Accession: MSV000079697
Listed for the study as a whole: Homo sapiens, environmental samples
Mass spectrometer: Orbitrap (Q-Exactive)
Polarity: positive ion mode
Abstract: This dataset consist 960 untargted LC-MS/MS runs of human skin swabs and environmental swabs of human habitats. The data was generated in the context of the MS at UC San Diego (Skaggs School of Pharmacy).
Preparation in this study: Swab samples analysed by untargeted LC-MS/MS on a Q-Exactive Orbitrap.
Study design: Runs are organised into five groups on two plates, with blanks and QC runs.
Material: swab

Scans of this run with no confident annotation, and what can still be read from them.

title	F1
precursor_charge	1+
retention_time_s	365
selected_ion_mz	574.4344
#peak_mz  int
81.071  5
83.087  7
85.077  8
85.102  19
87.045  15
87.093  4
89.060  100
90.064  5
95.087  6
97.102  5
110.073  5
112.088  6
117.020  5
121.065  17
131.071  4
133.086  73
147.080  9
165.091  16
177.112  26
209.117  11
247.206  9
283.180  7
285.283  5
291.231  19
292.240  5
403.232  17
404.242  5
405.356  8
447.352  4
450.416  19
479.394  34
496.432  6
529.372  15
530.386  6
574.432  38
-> Tentatively CCCCCCCCCc1ccc(OCCOCCOCCOCCOCCOCCOCCOCC)cc1 or a related isomer (C31H56O8, [M+NH4]+). Estimated probability 0.50.
Fragment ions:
- 85.102: C6H13+
- 87.045: C4H7O2+
- 121.065: C8H9O+
- 147.080: C10H11O+
- 165.091: C10H13O2+
- 209.117: C12H17O3+
- 247.206: C17H27O+
- 291.231: C19H31O2+
- 403.232: C20H35O8+
- 479.394: C26H55O7+
- 529.372: C29H53O8+
- 574.432: precursor

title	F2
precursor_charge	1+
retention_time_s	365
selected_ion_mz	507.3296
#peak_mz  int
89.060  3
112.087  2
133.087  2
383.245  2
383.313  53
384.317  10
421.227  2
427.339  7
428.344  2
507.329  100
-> Tentatively CCCCCCCCCc1ccc(OCCOCCOCCOCCOCCOCCO)cc1 or a related isomer (C27H48O7, [M+Na]+). Class: Benzene and substituted derivatives. This ion alone may not settle the call. Estimated probability 0.50.
Fragment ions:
- 383.313: C21H44NaO4+
- 507.329: precursor

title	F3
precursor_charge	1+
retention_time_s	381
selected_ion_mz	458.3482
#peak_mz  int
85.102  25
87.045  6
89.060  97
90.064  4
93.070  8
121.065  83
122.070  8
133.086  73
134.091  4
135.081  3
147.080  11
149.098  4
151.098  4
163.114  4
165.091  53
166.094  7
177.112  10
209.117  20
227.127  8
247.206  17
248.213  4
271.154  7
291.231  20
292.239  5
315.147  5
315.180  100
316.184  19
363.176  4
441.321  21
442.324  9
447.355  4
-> Tentatively CCCCCCCCCc1ccc(OCCOCCOCCOCCOCCO)cc1 or a related isomer (C25H44O6, [M+NH4]+). Class: Benzene and substituted derivatives. Estimated probability 0.51.
Fragment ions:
- 85.102: C6H13+
- 93.070: C7H9+
- 121.065: C8H9O+
- 147.080: C10H11O+
- 165.091: C10H13O2+
- 209.117: C12H17O3+
- 227.127: C12H19O4+
- 247.206: C17H27O+
- 271.154: C14H23O5+
- 315.180: C16H27O6+
- 441.321: C25H45O6+
Ranked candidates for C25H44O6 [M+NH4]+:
- 0.28 CCCCCCC(C)(C)c1ccc(OCCOCCOCCOCCOCCO)cc1
- 0.14 CCCCCCCCCc1ccc(OCCOCCOCCOCCOCCO)cc1
- 0.58 not listed

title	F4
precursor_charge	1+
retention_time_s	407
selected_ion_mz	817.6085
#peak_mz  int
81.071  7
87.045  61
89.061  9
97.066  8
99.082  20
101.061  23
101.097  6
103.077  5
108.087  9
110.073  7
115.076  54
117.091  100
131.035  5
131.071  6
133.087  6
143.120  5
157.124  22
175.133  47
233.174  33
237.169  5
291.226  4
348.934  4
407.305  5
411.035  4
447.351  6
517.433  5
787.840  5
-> Fragments with one fitting formula: 117.091 C6H13O2+, 115.076 C6H11O2+, 87.045 C4H7O2+.
